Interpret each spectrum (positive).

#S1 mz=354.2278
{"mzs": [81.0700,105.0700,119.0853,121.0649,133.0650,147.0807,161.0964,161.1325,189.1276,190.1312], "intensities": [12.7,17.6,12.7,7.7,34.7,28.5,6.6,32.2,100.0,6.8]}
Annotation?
Ion formula probably C19H32NO5+. Confidence 0.54. RT 7.9 min.
Assigned peaks: 189.1276 C13H17O+ | 161.1325 C12H17+ | 161.0964 C11H13O+ | 147.0807 C10H11O+ | 133.0650 C9H9O+ | 121.0649 C8H9O+ | 119.0853 C9H11+ | 105.0700 C8H9+ | 81.0700 C6H9+

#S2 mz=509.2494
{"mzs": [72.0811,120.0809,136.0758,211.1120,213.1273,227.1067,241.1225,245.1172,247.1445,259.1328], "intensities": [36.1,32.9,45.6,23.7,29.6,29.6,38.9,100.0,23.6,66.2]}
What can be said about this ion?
By mass alone: 136.0758 C8H10NO+, 120.0809 C8H10N+, 72.0811 C4H10N+. Possible markers: 136.0758 (tyrosine immonium), 120.0809 (phenylalanine immonium). Ranked ion formulas (unconfirmed): C25H37N2O9+ (88% of fragment height). RT 8.0 min.

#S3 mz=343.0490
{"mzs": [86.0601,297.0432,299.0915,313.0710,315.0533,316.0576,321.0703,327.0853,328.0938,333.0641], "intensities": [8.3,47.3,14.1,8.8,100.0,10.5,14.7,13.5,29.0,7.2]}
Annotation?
Precursor loses CO to 315.0533, CH2O2 to 297.0432. By mass alone: 86.0601 C4H8NO+. Ranked ion formulas (unconfirmed): C17H12ClN2O4+ (44% of fragment height). RT 8.1 min.

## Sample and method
Acquired on: Q-Exactive plus
This injection: method: MS1 resolution 35K, TOP4; dose: concentration level 1; material: NIH standard mixture; run type: standard
Project: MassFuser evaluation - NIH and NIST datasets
